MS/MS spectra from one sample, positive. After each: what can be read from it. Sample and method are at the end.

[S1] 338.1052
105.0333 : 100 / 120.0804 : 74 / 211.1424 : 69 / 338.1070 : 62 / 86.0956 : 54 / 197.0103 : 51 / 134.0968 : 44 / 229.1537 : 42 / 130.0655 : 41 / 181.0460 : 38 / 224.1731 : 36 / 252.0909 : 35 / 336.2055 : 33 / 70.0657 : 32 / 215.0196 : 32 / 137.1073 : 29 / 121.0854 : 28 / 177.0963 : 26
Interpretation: Fragments with one fitting formula: 137.1073 C8H13N2+, 86.0956 C5H12N+, 70.0657 C4H8N+. Possible markers: 86.0956 (leucine or isoleucine immonium), 70.0657 (proline immonium). No formula scored well. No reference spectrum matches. Retention time: 190 s.

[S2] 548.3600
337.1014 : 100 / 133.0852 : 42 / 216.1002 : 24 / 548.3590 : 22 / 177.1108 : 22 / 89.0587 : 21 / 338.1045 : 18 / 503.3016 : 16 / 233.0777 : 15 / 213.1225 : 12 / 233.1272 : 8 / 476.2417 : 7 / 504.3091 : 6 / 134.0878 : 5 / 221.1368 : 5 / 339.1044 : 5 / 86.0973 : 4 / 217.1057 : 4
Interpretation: Ion formula probably C24H54NO12+. Likely class: Organooxygen compounds. Confidence 0.79. Retention time: 193 s.
Peak formulas, by exact mass: 548.3590 = precursor | 503.3016 = C22H47O12+ (C2H7N lost) | 233.0777 = C13H13O4+ | 221.1368 = C10H21O5+ | 216.1002 = C13H14NO2+ | 177.1108 = C8H17O4+ | 133.0852 = C6H13O3+ | 89.0587 = C4H9O2+

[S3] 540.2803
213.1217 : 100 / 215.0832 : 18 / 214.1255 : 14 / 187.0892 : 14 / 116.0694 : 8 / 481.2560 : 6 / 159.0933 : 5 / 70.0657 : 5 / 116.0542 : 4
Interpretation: Ion C25H42N5O6S+, likely [M+H]+ of C25H41N5O6S; structure open. Likely class: Polypeptides. Confidence 0.80. Retention time: 194 s.
Peak formulas, by exact mass: 213.1217 = C10H17N2O3+ | 187.0892 = C8H15N2OS+ | 159.0933 = C7H15N2S+ | 116.0694 = C5H10NO2+ | 70.0657 = C4H8N+

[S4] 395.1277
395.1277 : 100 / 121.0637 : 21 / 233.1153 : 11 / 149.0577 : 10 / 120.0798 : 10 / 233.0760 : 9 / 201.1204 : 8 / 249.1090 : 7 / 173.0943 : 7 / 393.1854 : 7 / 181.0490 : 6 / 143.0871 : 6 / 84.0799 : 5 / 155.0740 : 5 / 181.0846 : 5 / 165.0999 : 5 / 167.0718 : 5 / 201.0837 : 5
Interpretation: Neutral losses: C6H10O5 to 233.0760. Fragments with one fitting formula: 84.0799 C5H10N+. Possible markers: 84.0799 (lysine or pipecolate immonium). No formula scored well. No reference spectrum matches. Retention time: 196 s.

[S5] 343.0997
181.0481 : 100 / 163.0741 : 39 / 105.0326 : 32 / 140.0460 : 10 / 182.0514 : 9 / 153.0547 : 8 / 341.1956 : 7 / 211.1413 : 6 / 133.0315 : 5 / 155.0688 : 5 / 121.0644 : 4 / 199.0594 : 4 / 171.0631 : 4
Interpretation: [M+H-H2O]+ of C15H20O10; a weak lead is COc1cc(C(=O)OCC2OC(O)C(O)C(O)C2O)cc(OC)c1O or something close to it. Confidence 0.51. Retention time: 197 s.
Candidates for C15H20O10 [M+H-H2O]+, with the chance of each: COc1cc(C(=O)OCC2OC(O)C(O)C(O)C2O)cc(OC)c1O, p=0.42 | Benzoic acid + 1O, 2MeO, O-Hex, COc1cc(C(=O)OC2OC(CO)C(O)C(O)C2O)cc(OC)c1O, p=0.08 | COc1cc(C(=O)OC2C(O)OC(CO)C(O)C2O)cc(OC)c1O, p=0.03 | COc1cc(C(=O)OC2C(O)C(O)OC(CO)C2O)cc(OC)c1O (in silico), p=0.03 | something else, p=0.44
Peak formulas, by exact mass: 181.0481 = C9H9O4+ | 163.0741 = C10H11O2+ | 155.0688 = C8H11O3+ | 153.0547 = C8H9O3+ | 121.0644 = C8H9O+ | 105.0326 = C7H5O+

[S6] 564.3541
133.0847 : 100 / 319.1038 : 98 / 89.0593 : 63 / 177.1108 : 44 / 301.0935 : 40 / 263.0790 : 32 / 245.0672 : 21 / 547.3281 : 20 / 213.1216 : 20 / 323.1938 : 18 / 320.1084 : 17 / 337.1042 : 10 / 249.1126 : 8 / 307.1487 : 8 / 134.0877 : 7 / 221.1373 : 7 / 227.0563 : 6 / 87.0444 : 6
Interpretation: [M+NH4]+ of C24H50O13, probably dodecaethylene glycol, OCCOCCOCCOCCOCCOCCOCCOCCOCCOCCOCCOCCO. Retention time: 199 s.

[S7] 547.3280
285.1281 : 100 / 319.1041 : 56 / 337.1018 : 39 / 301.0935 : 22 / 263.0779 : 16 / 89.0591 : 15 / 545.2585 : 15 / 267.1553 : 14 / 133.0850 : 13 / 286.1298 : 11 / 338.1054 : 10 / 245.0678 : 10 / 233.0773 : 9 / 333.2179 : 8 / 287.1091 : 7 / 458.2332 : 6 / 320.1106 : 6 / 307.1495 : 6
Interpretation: The ion is C24H51O13+. Retention time: 199 s.

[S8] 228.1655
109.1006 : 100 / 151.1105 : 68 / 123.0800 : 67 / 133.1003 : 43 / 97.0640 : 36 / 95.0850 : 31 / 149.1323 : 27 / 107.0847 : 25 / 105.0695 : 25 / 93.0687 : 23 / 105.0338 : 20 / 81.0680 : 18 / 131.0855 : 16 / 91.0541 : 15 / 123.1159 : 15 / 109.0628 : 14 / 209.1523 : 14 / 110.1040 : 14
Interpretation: Ion C13H23O3+, likely [M+H]+ of C13H22O3; structure open. The selected precursor is its M+1 isotope peak. Confidence 0.73. Retention time: 203 s.

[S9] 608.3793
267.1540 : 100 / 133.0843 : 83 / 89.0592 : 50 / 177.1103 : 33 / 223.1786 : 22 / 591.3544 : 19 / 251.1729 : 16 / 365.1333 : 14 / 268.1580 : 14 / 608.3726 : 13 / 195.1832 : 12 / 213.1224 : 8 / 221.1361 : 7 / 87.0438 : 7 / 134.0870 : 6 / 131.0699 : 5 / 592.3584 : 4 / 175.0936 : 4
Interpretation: The ion is C26H58NO14+. Likely class: Organooxygen compounds. Confidence 1.00. Retention time: 204 s.
Peak formulas, by exact mass: 591.3544 = C26H55O14+ (NH3 lost) | 221.1361 = C10H21O5+ | 177.1103 = C8H17O4+ | 133.0843 = C6H13O3+ | 131.0699 = C6H11O3+ | 89.0592 = C4H9O2+ | 87.0438 = C4H7O2+

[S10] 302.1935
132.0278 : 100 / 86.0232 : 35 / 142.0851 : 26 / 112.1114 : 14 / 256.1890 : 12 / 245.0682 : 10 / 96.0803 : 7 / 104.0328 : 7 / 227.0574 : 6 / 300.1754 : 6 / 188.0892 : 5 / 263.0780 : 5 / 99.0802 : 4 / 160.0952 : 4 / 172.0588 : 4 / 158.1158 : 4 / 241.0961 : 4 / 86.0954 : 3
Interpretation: Ion formula probably C15H28NO5+. Confidence 0.60. Retention time: 205 s.
Peak formulas, by exact mass: 256.1890 = C14H26NO3+ (CH2O2 lost) | 188.0892 = C8H14NO4+ | 142.0851 = C7H12NO2+ | 132.0278 = C4H6NO4+ | 112.1114 = C7H14N+ | 104.0328 = C3H6NO3+ | 99.0802 = C6H11O+ | 96.0803 = C6H10N+ | 86.0232 = C3H4NO2+

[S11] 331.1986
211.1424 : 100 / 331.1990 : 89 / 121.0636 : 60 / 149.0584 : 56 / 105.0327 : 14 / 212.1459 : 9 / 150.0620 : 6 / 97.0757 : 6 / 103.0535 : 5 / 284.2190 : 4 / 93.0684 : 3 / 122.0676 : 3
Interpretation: Ion C19H27N2O3+, likely [M+H]+ of C19H26N2O3; structure open. Confidence 0.79. Retention time: 206 s.
Peak formulas, by exact mass: 331.1990 = precursor | 211.1424 = C11H19N2O2+ | 149.0584 = C9H9O2+ | 121.0636 = C8H9O+ | 105.0327 = C7H5O+ | 103.0535 = C8H7+ | 97.0757 = C5H9N2+

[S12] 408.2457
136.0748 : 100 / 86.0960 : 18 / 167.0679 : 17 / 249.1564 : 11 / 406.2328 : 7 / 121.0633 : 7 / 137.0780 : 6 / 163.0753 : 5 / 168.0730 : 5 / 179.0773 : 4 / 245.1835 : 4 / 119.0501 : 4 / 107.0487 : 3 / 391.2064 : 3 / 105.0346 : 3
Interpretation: [M+H]+ of C21H33N3O5; a weak lead is Neurotensin 11-13, CCC(C)C(NC(=O)C(N)Cc1ccc(O)cc1)C(=O)NC(CC(C)C)C(=O)O or something close to it. A better scan would help confirm this. Confidence 0.51. Retention time: 208 s.
Candidates for C21H33N3O5 [M+H]+, with the chance of each: Tyr-Leu-Leu, CC(C)CC(NC(=O)C(CC(C)C)NC(=O)C(N)Cc1ccc(O)cc1)C(=O)O, p=0.16 | Neurotensin 11-13, CCC(C)C(NC(=O)C(N)Cc1ccc(O)cc1)C(=O)NC(CC(C)C)C(=O)O, p=0.10 | Tyr-Leu-Ile, CCC(C)C(NC(=O)C(CC(C)C)NC(=O)C(N)Cc1ccc(O)cc1)C(=O)O, p=0.04 | something else, p=0.70
Peak formulas, by exact mass: 163.0753 = C10H11O2+ | 136.0748 = C8H10NO+ | 121.0633 = C8H9O+ | 86.0960 = C5H12N+

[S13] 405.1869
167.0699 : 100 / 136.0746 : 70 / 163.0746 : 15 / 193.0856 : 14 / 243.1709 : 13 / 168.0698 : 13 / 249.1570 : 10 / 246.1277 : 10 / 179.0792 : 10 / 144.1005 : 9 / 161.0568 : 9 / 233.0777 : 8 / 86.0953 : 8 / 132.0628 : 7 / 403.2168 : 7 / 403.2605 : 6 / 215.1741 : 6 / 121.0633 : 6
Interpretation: Ion formula probably C22H29O7+. A better scan would help confirm this. Confidence 0.78. Retention time: 208 s.
Peak formulas, by exact mass: 243.1709 = C17H23O+ | 233.0777 = C13H13O4+ | 193.0856 = C11H13O3+ | 167.0699 = C9H11O3+ | 163.0746 = C10H11O2+ | 121.0633 = C8H9O+

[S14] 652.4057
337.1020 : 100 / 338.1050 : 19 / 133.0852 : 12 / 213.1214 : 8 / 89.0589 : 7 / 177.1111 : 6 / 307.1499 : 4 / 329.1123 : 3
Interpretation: Ion formula probably C28H62NO15+. Retention time: 209 s.

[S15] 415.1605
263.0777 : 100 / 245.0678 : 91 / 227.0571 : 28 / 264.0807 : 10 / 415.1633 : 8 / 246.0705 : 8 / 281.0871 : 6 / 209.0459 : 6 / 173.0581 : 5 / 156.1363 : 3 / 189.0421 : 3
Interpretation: Ion formula probably C19H27O10+. May be an in-source fragment. Retention time: 212 s.

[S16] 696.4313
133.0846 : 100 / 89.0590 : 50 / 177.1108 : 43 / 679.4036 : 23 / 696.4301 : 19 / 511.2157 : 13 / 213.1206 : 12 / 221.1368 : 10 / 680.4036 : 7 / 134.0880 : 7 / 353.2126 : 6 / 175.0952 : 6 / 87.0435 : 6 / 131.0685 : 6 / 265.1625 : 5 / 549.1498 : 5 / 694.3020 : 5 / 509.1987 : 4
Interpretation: [M+NH4]+ of C30H62O16, probably HO-PEG15-OH, OCCOCCOCCOCCOCCOCCOCCOCCOCCOCCOCCOCCOCCOCCOCCO. A better scan would help confirm this. Confidence 0.75. Retention time: 212 s.
Candidates for C30H62O16 [M+NH4]+, with the chance of each: HO-PEG15-OH, OCCOCCOCCOCCOCCOCCOCCOCCOCCOCCOCCOCCOCCOCCOCCO, p=0.75 | something else, p=0.25
Peak formulas, by exact mass: 696.4301 = precursor | 680.4036 = C29H62NO16+ (CH4 lost) | 679.4036 = C30H63O16+ (NH3 lost) | 511.2157 = C18H39O16+ | 265.1625 = C12H25O6+ (piece *CCOCCOCCOCCOCCOCCO) | 221.1368 = C10H21O5+ (piece *CCOCCOCCOCCOCCO) | 177.1108 = C8H17O4+ (piece *CCOCCOCCOCCO) | 175.0952 = C8H15O4+ | 133.0846 = C6H13O3+ (piece *CCOCCOCCO) | 131.0685 = C6H11O3+ | 89.0590 = C4H9O2+ (piece *CCOCCO) | 87.0435 = C4H7O2+

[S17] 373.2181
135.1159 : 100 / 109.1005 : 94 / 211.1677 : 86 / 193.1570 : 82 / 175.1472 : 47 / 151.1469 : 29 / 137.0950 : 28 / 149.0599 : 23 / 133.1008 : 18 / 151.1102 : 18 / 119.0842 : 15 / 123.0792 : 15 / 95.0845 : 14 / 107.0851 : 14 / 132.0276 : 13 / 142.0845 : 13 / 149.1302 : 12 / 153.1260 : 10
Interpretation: Ion C19H33O7+, likely [M+H]+ of C19H32O7; structure open. Likely class: Fatty Acyls. Confidence 0.95. Retention time: 214 s.
Candidates for C19H32O7 [M+H]+, with the chance of each: CC1=CC(=O)CC(C)(C)C1CCC(C)OC1OC(CO)C(O)C(O)C1O, p=0.12 | something else, p=0.88
Peak formulas, by exact mass: 211.1677 = C13H23O2+ | 193.1570 = C13H21O+ | 175.1472 = C13H19+ | 153.1260 = C10H17O+ | 151.1469 = C11H19+ | 151.1102 = C10H15O+ | 149.1302 = C11H17+ | 149.0599 = C9H9O2+ | 137.0950 = C9H13O+ | 135.1159 = C10H15+ | 133.1008 = C10H13+ | 123.0792 = C8H11O+ | 119.0842 = C9H11+ | 109.1005 = C8H13+ | 107.0851 = C8H11+ | 95.0845 = C7H11+

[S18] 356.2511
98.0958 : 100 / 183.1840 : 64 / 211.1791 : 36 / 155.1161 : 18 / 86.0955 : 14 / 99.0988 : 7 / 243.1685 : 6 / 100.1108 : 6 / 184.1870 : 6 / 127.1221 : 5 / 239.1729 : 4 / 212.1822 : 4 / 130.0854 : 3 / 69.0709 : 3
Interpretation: Ion formula probably C18H34N3O4+. Confidence 0.70. Retention time: 216 s.
Peak formulas, by exact mass: 243.1685 = C12H23N2O3+ | 239.1729 = C13H23N2O2+ | 211.1791 = C12H23N2O+ | 183.1840 = C11H23N2+ | 155.1161 = C8H15N2O+ | 127.1221 = C7H15N2+ | 100.1108 = C6H14N+ | 98.0958 = C6H12N+ | 86.0955 = C5H12N+

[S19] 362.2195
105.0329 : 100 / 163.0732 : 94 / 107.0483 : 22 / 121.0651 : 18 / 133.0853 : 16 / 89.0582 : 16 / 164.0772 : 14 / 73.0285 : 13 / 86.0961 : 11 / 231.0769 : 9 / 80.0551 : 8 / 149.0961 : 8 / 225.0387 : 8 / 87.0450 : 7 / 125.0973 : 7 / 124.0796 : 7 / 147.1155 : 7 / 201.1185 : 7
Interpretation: Fragments with one fitting formula: 125.0973 C8H13O+, 89.0582 C4H9O2+, 87.0450 C4H7O2+, 86.0961 C5H12N+, 73.0285 C3H5O2+. Possible markers: 89.0582 (polyethylene glycol unit). No formula scored well. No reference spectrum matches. Retention time: 216 s.

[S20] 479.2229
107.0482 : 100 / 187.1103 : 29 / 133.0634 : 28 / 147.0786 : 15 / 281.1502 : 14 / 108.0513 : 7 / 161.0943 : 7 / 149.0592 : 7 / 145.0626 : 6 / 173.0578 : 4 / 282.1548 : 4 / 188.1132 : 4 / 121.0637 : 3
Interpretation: [M+H]+ of C25H34O9; a weak lead is OCC1OC(OC(CCc2ccc(O)cc2)CC(O)CCc2ccc(O)cc2)C(O)C(O)C1O or something close to it. Confidence 0.51. Retention time: 217 s.
Candidates for C25H34O9 [M+H]+, with the chance of each: OCC1OC(OC(CCc2ccc(O)cc2)CC(O)CCc2ccc(O)cc2)C(O)C(O)C1O, p=0.24 | something else, p=0.76
Peak formulas, by exact mass: 281.1502 = C19H21O2+ | 187.1103 = C13H15O+ | 173.0578 = C11H9O2+ | 161.0943 = C11H13O+ | 149.0592 = C9H9O2+ | 147.0786 = C10H11O+ | 145.0626 = C10H9O+ | 133.0634 = C9H9O+ | 107.0482 = C7H7O+

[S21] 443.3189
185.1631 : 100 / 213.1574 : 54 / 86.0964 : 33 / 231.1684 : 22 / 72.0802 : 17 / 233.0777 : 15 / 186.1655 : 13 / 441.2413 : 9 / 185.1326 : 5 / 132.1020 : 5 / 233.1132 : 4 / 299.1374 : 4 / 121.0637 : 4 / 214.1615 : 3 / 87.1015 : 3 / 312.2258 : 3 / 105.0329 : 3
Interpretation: Ion C22H43N4O5+, likely [M+H]+ of C22H42N4O5; structure open. Confidence 0.88. Retention time: 218 s.
Peak formulas, by exact mass: 233.1132 = C9H17N2O5+ | 233.0777 = C13H13O4+ | 231.1684 = C11H23N2O3+ | 213.1574 = C11H21N2O2+ | 185.1631 = C10H21N2O+ | 185.1326 = C14H17+ | 132.1020 = C6H14NO2+ | 86.0964 = C5H12N+ | 72.0802 = C4H10N+

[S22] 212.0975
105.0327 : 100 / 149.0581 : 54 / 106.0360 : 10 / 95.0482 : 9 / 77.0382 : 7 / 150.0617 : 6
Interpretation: [M+H]+ of C11H14O4; best candidate, uncertain: 2-(2-Hydroxyethoxy)ethyl benzoate, O=C(OCCOCCO)c1ccccc1. Likely class: Benzene and substituted derivatives. The selected precursor is its M+1 isotope peak. Confidence 0.63. Retention time: 222 s.

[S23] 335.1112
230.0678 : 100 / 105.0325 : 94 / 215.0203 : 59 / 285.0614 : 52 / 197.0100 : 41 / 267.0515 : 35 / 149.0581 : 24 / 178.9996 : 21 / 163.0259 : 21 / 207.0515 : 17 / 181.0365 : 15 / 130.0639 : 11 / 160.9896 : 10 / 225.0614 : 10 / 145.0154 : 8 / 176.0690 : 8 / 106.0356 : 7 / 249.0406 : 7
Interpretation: Reads as metal adduct ion. Confidence 0.52. Retention time: 224 s.

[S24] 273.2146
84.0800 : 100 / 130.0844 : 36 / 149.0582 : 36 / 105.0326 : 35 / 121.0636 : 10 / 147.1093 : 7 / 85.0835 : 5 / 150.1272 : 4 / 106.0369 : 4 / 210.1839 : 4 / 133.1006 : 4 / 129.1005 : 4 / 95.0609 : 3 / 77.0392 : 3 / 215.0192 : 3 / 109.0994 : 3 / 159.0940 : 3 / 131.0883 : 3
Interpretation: [M+H]+ of C14H28N2O3; a weak lead is Lys-C8:0, CCCCCCCC(=O)NC(CCCCN)C(=O)O or something close to it. Confidence 0.54. Retention time: 225 s.
Candidates for C14H28N2O3 [M+H]+, with the chance of each: Lys-C8:0, CCCCCCCC(=O)NC(CCCCN)C(=O)O, p=0.14 | N(6)-(Octanoyl)lysine, CCCCCCCC(=O)NCCCCC(N)C(=O)O, p=0.07 | something else, p=0.79
Peak formulas, by exact mass: 150.1272 = C10H16N+ | 149.0582 = C9H9O2+ | 130.0844 = C6H12NO2+ | 121.0636 = C8H9O+ | 105.0326 = C7H5O+ | 84.0800 = C5H10N+

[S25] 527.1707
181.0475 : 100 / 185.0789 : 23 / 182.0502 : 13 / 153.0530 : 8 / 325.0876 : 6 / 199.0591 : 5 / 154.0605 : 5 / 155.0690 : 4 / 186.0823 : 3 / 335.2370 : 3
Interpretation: [M+H]+ of C24H30O13; a weak lead is COc1cc(C(=O)OCC2OC(Oc3cc(OC)c(OC)c(OC)c3)C(O)C(O)C2O)cc(OC)c1O or something close to it. Likely class: Tannins. Confidence 0.53. Retention time: 225 s.
Candidates for C24H30O13 [M+H]+, with the chance of each: COc1cc(C(=O)OCC2OC(Oc3cc(OC)c(OC)c(OC)c3)C(O)C(O)C2O)cc(OC)c1O, p=0.12 | COc1cc(OC)c(OC2OC(COC(=O)c3cc(OC)c(O)c(OC)c3)C(O)C(O)C2O)c(OC)c1 (in silico), p=0.04 | something else, p=0.84
Peak formulas, by exact mass: 325.0876 = C15H17O8+ | 199.0591 = C9H11O5+ | 185.0789 = C9H13O4+ | 181.0475 = C9H9O4+ | 155.0690 = C8H11O3+ | 153.0530 = C8H9O3+

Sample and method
Organism: Homo sapiens
Mass spectrometer: maXis
Preparation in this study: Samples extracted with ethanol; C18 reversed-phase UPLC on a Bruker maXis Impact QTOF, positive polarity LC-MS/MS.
Material: feces
Method: C18 RP-UPLC maXis Impact positive mode
Clinical group: healthy late preterm infant
